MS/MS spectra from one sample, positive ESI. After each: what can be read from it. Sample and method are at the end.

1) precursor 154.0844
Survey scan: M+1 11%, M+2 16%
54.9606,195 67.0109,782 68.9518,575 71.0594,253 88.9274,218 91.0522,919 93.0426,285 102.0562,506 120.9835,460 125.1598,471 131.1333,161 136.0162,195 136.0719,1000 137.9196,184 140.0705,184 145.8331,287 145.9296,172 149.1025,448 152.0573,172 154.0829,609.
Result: Low-mass fragments fit 102.0562 C4H8NO2+. RT 609 s. CE 15.

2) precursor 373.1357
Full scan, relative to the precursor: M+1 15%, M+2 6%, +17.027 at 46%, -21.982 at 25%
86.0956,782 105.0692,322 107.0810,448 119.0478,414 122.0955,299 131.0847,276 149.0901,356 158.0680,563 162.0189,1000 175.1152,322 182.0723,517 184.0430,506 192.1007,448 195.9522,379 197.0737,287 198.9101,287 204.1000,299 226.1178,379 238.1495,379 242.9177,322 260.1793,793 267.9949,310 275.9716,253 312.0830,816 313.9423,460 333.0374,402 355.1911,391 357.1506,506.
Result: Low-mass fragments fit 149.0901 C5H13N2O3+, 86.0956 C5H12N+. Commonly read as 86.0956 (leucine or isoleucine immonium), though other structures fit. RT 621 s. CE 15.

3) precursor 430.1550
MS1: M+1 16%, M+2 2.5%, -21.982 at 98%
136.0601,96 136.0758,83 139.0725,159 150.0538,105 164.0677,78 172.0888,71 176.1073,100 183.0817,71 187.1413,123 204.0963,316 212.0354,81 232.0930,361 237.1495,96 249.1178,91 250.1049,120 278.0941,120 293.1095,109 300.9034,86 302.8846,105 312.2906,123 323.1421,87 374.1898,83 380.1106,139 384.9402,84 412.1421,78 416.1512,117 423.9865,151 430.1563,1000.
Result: Neutral losses: H2O to 412.1421. RT 629 s. CE 15.

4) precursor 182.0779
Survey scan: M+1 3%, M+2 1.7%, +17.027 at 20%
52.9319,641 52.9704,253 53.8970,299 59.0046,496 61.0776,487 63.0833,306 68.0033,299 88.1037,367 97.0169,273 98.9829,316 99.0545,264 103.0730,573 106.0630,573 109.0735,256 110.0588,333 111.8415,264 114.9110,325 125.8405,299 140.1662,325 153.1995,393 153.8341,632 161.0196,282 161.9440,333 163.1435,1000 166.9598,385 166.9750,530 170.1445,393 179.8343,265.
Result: Unassigned. RT 631 s. CE 15.

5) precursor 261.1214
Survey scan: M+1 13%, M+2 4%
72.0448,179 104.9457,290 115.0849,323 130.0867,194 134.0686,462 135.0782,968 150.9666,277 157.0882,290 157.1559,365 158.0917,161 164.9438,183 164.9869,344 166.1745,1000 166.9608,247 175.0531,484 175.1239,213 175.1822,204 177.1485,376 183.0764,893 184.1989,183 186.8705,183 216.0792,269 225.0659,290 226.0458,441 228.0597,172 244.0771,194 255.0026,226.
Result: Neutral losses: C6H6 to 183.0764. Low-mass fragments fit 115.0849 C5H11N2O+, 72.0448 C3H6NO+. RT 631 s. CE 15.

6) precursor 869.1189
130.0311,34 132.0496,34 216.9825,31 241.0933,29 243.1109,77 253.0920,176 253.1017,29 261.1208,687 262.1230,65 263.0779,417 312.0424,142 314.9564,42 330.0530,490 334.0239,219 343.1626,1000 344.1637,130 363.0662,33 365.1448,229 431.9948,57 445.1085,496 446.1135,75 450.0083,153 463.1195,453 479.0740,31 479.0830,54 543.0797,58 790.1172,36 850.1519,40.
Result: Likely multiply charged ion. Another ion of the same compound would help confirm this. The spectrum may be mixed. RT 632 s. CE 15.

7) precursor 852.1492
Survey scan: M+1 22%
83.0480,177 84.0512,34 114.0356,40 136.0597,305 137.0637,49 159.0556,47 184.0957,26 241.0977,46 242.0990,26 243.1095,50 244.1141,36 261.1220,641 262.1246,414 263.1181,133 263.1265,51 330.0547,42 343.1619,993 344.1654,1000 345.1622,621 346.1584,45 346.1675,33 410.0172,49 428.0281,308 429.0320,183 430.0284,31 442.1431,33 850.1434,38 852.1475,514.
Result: Likely formula C25H40N7O18P3S ([M+H]+, ion C25H41N7O18P3S+). RT 646 s. CE 15.
Ranked candidates for C25H40N7O18P3S [M+H]+: Acetoacetyl-CoA, CC(=O)CC(=O)SCCNC(=O)CCNC(=O)C(O)C(C)(C)COP(=O)(O)OP(=O)(O)OCC1OC(n2cnc3c(N)ncnc32)C(O)C1OP(=O)(O)O, p=0.19; CC(C)=CC(=O)SCCNC(=O)CCNC(=O)C(O)C(C)(C)COP(=O)(O)OP(=O)(O)OCC1OC(n2cnc3c2ncn[n+]3[O-])C(O)C1OP(=O)(O)O (in silico), p=0.03; something else, p=0.78
Fragment ions: 83.0480 C5H7O+

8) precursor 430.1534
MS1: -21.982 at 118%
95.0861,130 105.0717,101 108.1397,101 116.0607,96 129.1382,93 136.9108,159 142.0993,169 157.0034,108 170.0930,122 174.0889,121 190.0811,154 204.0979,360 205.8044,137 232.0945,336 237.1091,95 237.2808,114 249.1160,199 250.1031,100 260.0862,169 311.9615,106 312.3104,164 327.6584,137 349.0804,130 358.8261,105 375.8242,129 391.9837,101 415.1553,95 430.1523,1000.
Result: Low-mass fragments fit 129.1382 C7H17N2+, 95.0861 C7H11+. RT 649 s. CE 15.

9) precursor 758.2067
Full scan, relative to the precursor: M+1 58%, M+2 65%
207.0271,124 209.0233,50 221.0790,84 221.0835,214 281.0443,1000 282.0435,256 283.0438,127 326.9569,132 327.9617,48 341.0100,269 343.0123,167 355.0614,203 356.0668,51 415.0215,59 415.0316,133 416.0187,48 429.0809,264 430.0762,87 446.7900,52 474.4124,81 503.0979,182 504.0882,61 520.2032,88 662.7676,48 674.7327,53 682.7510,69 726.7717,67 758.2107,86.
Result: Ranked ion formulas (unconfirmed): C39H36NO15+ (90% of fragment height). RT 653 s. CE 15.

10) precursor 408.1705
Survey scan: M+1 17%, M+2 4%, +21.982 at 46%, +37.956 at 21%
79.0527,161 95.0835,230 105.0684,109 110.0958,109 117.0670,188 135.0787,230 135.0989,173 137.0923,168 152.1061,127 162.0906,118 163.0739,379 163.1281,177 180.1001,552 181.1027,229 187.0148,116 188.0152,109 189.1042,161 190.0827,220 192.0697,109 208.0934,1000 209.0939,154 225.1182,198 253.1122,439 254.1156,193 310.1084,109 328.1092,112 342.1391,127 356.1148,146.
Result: No annotation. RT 677 s. CE 15.

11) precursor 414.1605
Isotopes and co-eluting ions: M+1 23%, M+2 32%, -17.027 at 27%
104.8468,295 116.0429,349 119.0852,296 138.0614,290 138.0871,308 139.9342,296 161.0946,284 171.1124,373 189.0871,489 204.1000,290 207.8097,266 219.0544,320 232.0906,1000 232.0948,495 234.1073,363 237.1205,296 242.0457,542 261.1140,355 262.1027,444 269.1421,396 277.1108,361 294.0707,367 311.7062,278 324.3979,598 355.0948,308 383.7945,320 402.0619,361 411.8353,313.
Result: No annotation. RT 682 s. CE 15.

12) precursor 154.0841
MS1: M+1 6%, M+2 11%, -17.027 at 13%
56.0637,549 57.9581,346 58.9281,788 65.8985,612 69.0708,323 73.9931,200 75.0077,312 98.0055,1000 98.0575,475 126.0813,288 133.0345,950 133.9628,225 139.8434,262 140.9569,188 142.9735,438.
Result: Low-mass fragments fit 69.0708 C5H9+. RT 745 s. CE 15.

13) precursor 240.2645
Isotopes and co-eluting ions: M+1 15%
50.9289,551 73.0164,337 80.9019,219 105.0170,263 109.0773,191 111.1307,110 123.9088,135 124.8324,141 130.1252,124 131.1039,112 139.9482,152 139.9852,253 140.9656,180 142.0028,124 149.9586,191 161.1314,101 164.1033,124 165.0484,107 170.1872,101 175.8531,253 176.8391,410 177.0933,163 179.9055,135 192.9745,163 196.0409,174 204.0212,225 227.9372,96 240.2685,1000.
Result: Unknown. RT 757 s. CE 15.

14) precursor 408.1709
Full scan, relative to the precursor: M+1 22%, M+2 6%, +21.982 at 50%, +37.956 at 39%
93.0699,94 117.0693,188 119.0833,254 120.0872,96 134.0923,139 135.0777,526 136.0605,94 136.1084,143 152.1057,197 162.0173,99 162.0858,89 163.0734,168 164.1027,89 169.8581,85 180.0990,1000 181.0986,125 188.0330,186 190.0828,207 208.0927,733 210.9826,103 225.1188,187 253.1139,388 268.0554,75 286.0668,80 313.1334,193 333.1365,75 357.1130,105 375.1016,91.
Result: Unassigned. RT 801 s. CE 15.

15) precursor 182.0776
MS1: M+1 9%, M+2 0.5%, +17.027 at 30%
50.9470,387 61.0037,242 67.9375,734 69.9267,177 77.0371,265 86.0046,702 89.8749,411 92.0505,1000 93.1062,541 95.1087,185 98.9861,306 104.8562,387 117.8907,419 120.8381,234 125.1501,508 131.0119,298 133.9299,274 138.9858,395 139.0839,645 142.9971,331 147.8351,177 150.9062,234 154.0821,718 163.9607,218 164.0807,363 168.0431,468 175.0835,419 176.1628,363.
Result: Neutral losses: CO to 154.0821. RT 851 s. CE 15.

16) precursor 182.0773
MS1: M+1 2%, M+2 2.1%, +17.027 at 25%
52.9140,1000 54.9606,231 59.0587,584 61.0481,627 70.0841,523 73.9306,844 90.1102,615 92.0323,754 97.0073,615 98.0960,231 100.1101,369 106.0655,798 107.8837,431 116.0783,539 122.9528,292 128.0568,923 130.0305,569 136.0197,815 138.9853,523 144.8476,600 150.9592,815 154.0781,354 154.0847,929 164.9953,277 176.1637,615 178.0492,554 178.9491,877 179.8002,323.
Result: Low-mass fragments fit 98.0960 C6H12N+, 59.0587 C2H7N2+. RT 882 s. CE 15.

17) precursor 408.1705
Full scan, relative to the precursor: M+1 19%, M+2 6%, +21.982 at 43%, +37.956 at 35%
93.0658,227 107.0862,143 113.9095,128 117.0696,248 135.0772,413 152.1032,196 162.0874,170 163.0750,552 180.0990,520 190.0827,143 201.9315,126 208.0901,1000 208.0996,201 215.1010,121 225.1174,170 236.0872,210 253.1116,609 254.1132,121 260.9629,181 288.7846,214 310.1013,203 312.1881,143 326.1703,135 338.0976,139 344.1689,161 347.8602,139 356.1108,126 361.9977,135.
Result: Low-mass fragments fit 107.0862 C8H11+. RT 884 s. CE 15.

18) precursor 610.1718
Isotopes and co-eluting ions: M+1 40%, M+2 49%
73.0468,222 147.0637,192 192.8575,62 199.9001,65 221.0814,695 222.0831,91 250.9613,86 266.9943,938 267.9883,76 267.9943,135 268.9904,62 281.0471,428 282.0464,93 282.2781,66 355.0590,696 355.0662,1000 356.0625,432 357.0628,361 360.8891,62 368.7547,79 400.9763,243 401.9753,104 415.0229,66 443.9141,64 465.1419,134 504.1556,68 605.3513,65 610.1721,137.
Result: Likely siloxane background ion. RT 957 s. CE 15.

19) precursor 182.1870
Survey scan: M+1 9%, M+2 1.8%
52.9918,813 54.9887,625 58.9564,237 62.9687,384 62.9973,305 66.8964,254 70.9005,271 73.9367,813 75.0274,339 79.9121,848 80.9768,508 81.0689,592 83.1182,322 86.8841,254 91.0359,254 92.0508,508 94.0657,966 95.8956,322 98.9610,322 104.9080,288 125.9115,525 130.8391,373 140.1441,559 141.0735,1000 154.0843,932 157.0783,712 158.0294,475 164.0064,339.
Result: Not annotated. RT 1129 s. CE 15.

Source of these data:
Acquired on: Waters SYNAPT G2-S
